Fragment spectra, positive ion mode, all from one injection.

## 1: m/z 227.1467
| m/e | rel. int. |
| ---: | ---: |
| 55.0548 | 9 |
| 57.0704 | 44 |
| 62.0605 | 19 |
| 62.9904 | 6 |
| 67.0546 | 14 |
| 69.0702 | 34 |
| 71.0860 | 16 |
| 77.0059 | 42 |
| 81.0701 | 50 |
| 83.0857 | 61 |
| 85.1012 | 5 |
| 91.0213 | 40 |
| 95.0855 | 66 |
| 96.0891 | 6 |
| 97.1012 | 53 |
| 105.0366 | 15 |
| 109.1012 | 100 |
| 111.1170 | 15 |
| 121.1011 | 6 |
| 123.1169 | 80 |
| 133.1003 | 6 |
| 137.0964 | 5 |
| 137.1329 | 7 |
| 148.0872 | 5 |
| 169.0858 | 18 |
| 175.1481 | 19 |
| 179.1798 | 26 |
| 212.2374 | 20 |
Peaks explained: 123.1169 C9H15+, 109.1012 C8H13+. Best ion formula, uncertain: C13H23OS+. Retention 3.5 min.
Chance of each structure for C13H22OS [M+H]+: 19% 4-sulfanyl-4-(2,6,6-trimethylcyclohexen-1-yl)butan-2-one, CC(=O)CC(S)C1=C(C)CCCC1(C)C; 11% CC1=CCC(CC(=O)SC(C)C)C1(C)C; 4% 6-(butylsulfanylmethylidene)-2,2-dimethylcyclohexan-1-one, CCCCSC=C1CCCC(C)(C)C1=O; 66% not listed

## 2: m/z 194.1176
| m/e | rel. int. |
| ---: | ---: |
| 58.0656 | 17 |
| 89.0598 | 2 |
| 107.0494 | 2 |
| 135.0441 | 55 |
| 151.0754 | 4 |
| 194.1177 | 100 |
Assigned ions: 151.0754 C9H11O2+, 135.0441 C8H7O2+, 107.0494 C7H7O+, 58.0656 C3H8N+. C11H16NO2+; most likely C11H16NO2 as [M]+. No structure assigned. Retention 3.5 min.
Chance of each structure for C11H16NO2 [M]+: 57% (4-carboxyphenyl)methyl-trimethylazanium, C[N+](C)(C)Cc1ccc(C(=O)O)cc1; 6% (3-carboxyphenyl)methyl-trimethylazanium, C[N+](C)(C)Cc1cccc(C(=O)O)c1; 37% not listed

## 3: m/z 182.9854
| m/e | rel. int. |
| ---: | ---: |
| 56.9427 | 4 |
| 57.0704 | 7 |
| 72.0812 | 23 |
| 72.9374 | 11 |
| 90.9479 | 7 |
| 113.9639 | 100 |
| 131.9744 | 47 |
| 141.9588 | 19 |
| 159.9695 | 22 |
Reads as inorganic or metal-containing ion. Retention 3.6 min.

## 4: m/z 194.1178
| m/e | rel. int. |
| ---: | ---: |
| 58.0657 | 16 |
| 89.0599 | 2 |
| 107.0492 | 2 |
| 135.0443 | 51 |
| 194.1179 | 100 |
Main product ions: 135.0443 C8H7O2+, 107.0492 C7H7O+, 58.0657 C3H8N+. C11H16NO2+; most likely C11H16NO2 as [M]+. No structure assigned. Retention 3.7 min.
Chance of each structure for C11H16NO2 [M]+: 57% (4-carboxyphenyl)methyl-trimethylazanium, C[N+](C)(C)Cc1ccc(C(=O)O)cc1; 6% (3-carboxyphenyl)methyl-trimethylazanium, C[N+](C)(C)Cc1cccc(C(=O)O)c1; 37% not listed

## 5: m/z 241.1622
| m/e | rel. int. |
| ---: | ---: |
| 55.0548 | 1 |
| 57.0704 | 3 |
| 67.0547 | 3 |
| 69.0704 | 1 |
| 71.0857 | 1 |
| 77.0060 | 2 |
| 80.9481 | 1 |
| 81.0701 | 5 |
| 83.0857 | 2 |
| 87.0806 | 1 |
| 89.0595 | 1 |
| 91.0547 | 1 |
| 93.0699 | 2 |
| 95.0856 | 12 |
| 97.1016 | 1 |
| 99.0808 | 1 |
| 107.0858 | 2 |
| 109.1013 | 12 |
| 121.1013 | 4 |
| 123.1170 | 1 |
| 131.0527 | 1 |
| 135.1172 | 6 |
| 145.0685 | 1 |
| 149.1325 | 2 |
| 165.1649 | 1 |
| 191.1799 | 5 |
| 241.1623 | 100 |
Peaks explained: 135.1172 C10H15+, 109.1013 C8H13+, 95.0856 C7H11+. C14H25OS+; most likely C14H24OS as [M+H]+. No structure assigned. Retention 3.8 min.

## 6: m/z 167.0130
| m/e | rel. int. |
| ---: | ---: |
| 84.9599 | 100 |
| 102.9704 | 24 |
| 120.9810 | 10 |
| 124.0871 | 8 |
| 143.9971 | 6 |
Reads as inorganic or metal-containing ion. Retention 3.8 min.

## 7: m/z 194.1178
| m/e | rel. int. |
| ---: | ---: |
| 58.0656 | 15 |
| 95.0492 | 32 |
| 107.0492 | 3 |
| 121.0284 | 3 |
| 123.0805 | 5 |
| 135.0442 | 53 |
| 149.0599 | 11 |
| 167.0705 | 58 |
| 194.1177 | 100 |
Peaks explained: 135.0442 C8H7O2+, 95.0492 C6H7O+. C11H16NO2+; most likely C11H15NO2 as [M+H]+. No structure assigned. Retention 3.9 min.

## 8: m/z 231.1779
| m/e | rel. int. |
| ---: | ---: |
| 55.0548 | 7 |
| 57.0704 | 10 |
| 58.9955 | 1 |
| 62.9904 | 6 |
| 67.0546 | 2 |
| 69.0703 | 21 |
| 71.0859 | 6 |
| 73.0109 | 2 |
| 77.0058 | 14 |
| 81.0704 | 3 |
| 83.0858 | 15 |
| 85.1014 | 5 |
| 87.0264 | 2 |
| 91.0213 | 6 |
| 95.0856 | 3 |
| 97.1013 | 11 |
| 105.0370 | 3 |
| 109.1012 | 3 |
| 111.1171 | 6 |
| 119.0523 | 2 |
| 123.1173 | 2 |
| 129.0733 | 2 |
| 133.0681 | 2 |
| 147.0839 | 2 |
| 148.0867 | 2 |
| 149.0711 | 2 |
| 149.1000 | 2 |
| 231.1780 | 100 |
Main product ions: 83.0858 C6H11+, 77.0058 C2H5OS+, 69.0703 C5H9+. C13H27OS+; most likely C13H26OS as [M+H]+. No structure assigned. Retention 4.0 min.
Chance of each structure for C13H26OS [M+H]+: 11% 1-sulfinyltridecane, CCCCCCCCCCCCC=S=O; 89% not listed

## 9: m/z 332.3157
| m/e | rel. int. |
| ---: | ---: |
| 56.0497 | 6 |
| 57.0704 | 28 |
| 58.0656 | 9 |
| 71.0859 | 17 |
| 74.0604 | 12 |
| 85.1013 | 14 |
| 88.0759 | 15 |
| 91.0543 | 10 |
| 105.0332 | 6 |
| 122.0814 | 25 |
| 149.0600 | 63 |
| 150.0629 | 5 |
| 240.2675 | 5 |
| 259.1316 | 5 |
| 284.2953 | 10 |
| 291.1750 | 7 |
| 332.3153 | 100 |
Best ion formula, uncertain: C19H42NO3+. This scan alone may not settle the call. Retention 4.0 min.

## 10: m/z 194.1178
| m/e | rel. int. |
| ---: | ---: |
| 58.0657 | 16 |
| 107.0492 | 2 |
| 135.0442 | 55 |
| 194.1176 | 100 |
Fragment formulas: 135.0442 C8H7O2+, 107.0492 C7H7O+, 58.0657 C3H8N+. C11H16NO2+; most likely C11H16NO2 as [M]+. No structure assigned. Retention 4.1 min.
Chance of each structure for C11H16NO2 [M]+: 57% (4-carboxyphenyl)methyl-trimethylazanium, C[N+](C)(C)Cc1ccc(C(=O)O)cc1; 6% (3-carboxyphenyl)methyl-trimethylazanium, C[N+](C)(C)Cc1cccc(C(=O)O)c1; 37% not listed

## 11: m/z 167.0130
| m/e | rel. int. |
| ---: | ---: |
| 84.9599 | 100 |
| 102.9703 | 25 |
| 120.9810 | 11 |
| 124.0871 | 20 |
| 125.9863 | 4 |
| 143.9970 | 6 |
Likely calcium adduct ion: CaC5H7N2O2+. Retention 4.2 min.

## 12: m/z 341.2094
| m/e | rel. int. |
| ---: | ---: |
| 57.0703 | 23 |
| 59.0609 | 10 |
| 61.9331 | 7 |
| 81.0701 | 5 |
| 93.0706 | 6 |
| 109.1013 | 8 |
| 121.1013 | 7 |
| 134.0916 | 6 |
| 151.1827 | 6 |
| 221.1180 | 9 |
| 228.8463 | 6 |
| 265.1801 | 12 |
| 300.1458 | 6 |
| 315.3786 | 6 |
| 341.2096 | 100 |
Best ion formula, uncertain: C22H29O3+. This scan alone may not settle the call. Retention 4.2 min.

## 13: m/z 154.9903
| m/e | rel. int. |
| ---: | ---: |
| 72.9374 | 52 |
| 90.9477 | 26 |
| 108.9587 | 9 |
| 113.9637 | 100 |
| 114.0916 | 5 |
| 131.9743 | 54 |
Reads as inorganic or metal-containing ion. Retention 4.3 min.

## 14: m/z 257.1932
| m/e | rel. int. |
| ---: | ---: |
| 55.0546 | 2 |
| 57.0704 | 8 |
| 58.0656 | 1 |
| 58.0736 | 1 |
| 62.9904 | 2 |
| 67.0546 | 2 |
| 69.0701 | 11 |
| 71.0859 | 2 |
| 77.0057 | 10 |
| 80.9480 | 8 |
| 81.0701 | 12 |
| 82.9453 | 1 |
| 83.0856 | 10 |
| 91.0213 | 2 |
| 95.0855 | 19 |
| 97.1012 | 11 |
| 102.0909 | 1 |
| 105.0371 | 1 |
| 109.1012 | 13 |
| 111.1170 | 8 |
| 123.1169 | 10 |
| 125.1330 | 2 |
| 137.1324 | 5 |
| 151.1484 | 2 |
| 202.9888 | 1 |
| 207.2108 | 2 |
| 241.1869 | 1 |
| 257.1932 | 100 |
Candidate ion formulas, none certain: C15H29OS+, score 0.86. Assuming C15H29OS+: assigned ions: 109.1012 C8H13+, 95.0855 C7H11+. Retention 4.3 min.

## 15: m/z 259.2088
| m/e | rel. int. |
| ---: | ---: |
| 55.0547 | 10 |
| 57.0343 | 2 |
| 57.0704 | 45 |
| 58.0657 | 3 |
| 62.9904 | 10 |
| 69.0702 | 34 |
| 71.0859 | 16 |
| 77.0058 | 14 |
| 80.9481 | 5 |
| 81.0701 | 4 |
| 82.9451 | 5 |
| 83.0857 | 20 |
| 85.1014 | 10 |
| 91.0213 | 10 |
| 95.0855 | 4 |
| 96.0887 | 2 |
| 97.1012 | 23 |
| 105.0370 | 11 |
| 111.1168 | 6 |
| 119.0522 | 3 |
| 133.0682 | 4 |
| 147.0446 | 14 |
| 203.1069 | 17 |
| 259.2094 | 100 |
Peaks explained: 97.1012 C7H13+, 83.0857 C6H11+, 77.0058 C2H5OS+, 71.0859 C5H11+, 69.0702 C5H9+, 57.0704 C4H9+. Best ion formula, uncertain: C15H31OS+. Retention 4.4 min.

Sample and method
Source given for the study: environmental samples
Mass spectrometer: Q Exactive
Preparation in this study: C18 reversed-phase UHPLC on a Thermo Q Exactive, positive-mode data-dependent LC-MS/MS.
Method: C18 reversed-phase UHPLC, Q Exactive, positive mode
Data set: EMP 500 Metabolomics
Tags: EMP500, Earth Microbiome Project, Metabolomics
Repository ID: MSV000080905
